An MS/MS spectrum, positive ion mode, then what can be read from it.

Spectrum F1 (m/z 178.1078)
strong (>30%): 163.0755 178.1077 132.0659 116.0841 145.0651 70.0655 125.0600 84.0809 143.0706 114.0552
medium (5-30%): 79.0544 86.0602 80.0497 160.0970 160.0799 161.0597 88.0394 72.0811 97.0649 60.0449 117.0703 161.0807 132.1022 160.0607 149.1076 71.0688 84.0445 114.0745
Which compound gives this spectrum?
Likely formula C7H15NO4 ([M+H]+, ion C7H16NO4+). It comes off at 0.2 min.
Assigned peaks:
  m/z 60.0449 C2H6NO+ loss of C5H10O3
  m/z 70.0655 C4H8N+ loss of C3H8O4
  m/z 72.0811 C4H10N+ loss of C3H6O4
  m/z 79.0544 C6H7+ loss of CH9NO4
  m/z 80.0497 C5H6N+ loss of C2H10O4
  m/z 84.0445 C4H6NO+ loss of C3H10O3
  m/z 84.0809 C5H10N+ loss of C2H6O4
  m/z 86.0602 C4H8NO+ loss of C3H8O3
  m/z 88.0394 C3H6NO2+ loss of C4H10O2
  m/z 97.0649 C6H9O+ loss of CH7NO3
  m/z 114.0552 C5H8NO2+ loss of C2H8O2
  m/z 125.0600 C7H9O2+ loss of 2 H2O + NH3
  m/z 132.0659 C5H10NO3+ loss of C2H6O
  m/z 132.1022 C6H14NO2+ loss of CH2O2
  m/z 143.0706 C7H11O3+ loss of H2O + NH3
  m/z 160.0970 C7H14NO3+ loss of H2O
  m/z 161.0807 C7H13O4+ loss of NH3
  m/z 178.1077 C7H16NO4+ (precursor)

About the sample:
Organism or sample type: Homo sapiens
Mass spectrometer: Q Exactive
Preparation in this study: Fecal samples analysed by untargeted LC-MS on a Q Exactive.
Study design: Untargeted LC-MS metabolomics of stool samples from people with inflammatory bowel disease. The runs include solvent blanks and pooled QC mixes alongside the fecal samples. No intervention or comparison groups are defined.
Clinical group: inflammatory bowel disease
Material: feces
Title: IBD Stool Samples Metabolomics
Tags: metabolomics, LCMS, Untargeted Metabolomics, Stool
